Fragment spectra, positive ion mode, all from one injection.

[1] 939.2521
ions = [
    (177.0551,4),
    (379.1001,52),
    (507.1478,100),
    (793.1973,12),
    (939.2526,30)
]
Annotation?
[M+Na]+ of C43H48O22; a weak lead is COc1cc(C=CC(=O)OCC2OC(OC3C(O)C(C)OC(Oc4cc(O)c5c(=O)c(OC6OC(C)C(O)C(O)C6O)c(-c6ccc(O)cc6)oc5c4)C3O)C(O)C(O)C2O)ccc1O or something close to it. Class: Flavonoids. (p = 0.52). RT = 269 s.
Structure candidates for C43H48O22 [M+Na]+, most likely first: COc1cc(C=CC(=O)OCC2OC(OC3C(O)C(C)OC(Oc4cc(O)c5c(=O)c(OC6OC(C)C(O)C(O)C6O)c(-c6ccc(O)cc6)oc5c4)C3O)C(O)C(O)C2O)ccc1O (13%); COc1cc(C=CC(=O)OCC2OC(OC3C(Oc4cc(O)c5c(=O)c(OC6OC(C)C(O)C(O)C6O)c(-c6ccc(O)cc6)oc5c4)OC(C)C(O)C3O)C(O)C(O)C2O)ccc1O (in silico) (3%); not listed (84%)
Assigned peaks: m/z 177.0551 C10H9O3+; m/z 379.1001 C16H20NaO9+; m/z 507.1478 C22H28NaO12+; m/z 793.1973 C37H38NaO18+ (C6H10O4 lost); m/z 939.2526 C43H48NaO22+ precursor

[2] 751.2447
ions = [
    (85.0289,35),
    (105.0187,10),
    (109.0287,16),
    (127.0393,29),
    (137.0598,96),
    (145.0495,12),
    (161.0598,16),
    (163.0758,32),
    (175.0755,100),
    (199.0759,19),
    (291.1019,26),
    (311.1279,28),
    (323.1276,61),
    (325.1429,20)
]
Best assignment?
Best ion formula, uncertain: C35H43O18+. (p = 0.77). RT = 279 s.
Assigned peaks: m/z 85.0289 C4H5O2+; m/z 105.0187 C3H5O4+; m/z 109.0287 C6H5O2+; m/z 127.0393 C6H7O3+; m/z 137.0598 C8H9O2+; m/z 145.0495 C6H9O4+; m/z 161.0598 C10H9O2+; m/z 163.0758 C10H11O2+; m/z 175.0755 C11H11O2+; m/z 199.0759 C13H11O2+; m/z 291.1019 C19H15O3+; m/z 311.1279 C19H19O4+; m/z 323.1276 C20H19O4+

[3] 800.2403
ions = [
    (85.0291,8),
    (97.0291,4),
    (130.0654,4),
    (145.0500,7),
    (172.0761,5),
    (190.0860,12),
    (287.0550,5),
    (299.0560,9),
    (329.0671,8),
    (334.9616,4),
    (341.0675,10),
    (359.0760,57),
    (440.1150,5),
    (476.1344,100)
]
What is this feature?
Precursor loses C12H20O10 to 476.1344. Low-mass fragments fit 145.0500 C6H9O4+, 85.0291 C4H5O2+. RT = 279 s

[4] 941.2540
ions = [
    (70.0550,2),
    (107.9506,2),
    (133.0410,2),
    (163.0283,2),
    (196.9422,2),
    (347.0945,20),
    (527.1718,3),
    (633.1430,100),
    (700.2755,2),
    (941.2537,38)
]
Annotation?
Likely formula C39H50O25 ([M+Na]+, ion C39H50NaO25+). Class: Flavonoids. (p = 0.74). RT = 227 s.
Structure candidates for C39H50O25 [M+Na]+, most likely first: COc1c(-c2ccc(O)c(O)c2)oc2cc(OC3OC(COC4OC(C)C(O)C(O)C4OC4OC(CO)C(O)C(O)C4O)C(O)C(O)C3OC3OCC(O)C(O)C3O)cc(O)c2c1=O (20%); CC1OC(Oc2cc(O)c3c(=O)c(OC4OC(COC5OC(CO)C(O)C(O)C5O)C(O)C(O)C4O)c(-c4ccc(O)cc4)oc3c2)C(O)C(OC2OC(CO)C(O)C(O)C2O)C1O (3%); not listed (77%)
Assigned peaks: m/z 633.1430 C27H30NaO16+; m/z 941.2537 C39H50NaO25+ precursor

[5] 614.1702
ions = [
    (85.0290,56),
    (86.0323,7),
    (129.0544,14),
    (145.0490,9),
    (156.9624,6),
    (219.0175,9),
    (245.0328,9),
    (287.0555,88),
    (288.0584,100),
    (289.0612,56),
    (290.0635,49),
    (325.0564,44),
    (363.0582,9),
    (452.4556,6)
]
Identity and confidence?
Precursor loses C12H20O10 to 290.0635. Low-mass fragments fit 85.0290 C4H5O2+. RT = 262 s

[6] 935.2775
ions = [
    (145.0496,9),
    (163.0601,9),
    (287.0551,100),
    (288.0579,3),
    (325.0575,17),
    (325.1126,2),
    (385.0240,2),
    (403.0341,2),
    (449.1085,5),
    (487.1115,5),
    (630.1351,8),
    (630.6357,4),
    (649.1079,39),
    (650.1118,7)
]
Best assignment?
Best ion formula, uncertain: C43H49O23+. The selected precursor is its M+2 isotope peak. (p = 0.62). RT = 257 s

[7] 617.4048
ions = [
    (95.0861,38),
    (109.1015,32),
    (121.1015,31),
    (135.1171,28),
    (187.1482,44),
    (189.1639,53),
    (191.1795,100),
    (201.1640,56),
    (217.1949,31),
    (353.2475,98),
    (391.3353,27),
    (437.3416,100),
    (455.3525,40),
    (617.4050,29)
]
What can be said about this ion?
Likely formula C36H56O8 ([M+H]+, ion C36H57O8+). (p = 0.82). RT = 301 s.
Assigned peaks: m/z 95.0861 C7H11+; m/z 109.1015 C8H13+; m/z 121.1015 C9H13+; m/z 135.1171 C10H15+; m/z 187.1482 C14H19+; m/z 189.1639 C14H21+; m/z 191.1795 C14H23+; m/z 201.1640 C15H21+; m/z 217.1949 C16H25+; m/z 353.2475 C24H33O2+; m/z 437.3416 C30H45O2+ (C6H12O6 lost); m/z 455.3525 C30H47O3+ (C6H10O5 lost); m/z 617.4050 C36H57O8+ precursor

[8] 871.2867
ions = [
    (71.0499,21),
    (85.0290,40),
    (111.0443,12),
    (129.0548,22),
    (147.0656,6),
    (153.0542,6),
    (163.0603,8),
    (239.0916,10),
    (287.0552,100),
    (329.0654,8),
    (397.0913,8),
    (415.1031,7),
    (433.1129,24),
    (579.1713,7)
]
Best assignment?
Likely formula C39H50O22 ([M+H]+, ion C39H51O22+). Class: Flavonoids. (p = 0.90). RT = 263 s.
Assigned peaks: m/z 71.0499 C4H7O+; m/z 85.0290 C4H5O2+; m/z 111.0443 C6H7O2+; m/z 129.0548 C6H9O3+; m/z 147.0656 C6H11O4+; m/z 153.0542 C8H9O3+; m/z 163.0603 C6H11O5+; m/z 239.0916 C12H15O5+; m/z 287.0552 C15H11O6+; m/z 329.0654 C17H13O7+; m/z 415.1031 C21H19O9+; m/z 433.1129 C21H21O10+; m/z 579.1713 C27H31O14+

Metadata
Organism: Eryngium yuccifolium
Instrument: Orbitrap Fusion
Sample: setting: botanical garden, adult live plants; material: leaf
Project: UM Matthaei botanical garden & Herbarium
Keywords: Plant peptides
Accession: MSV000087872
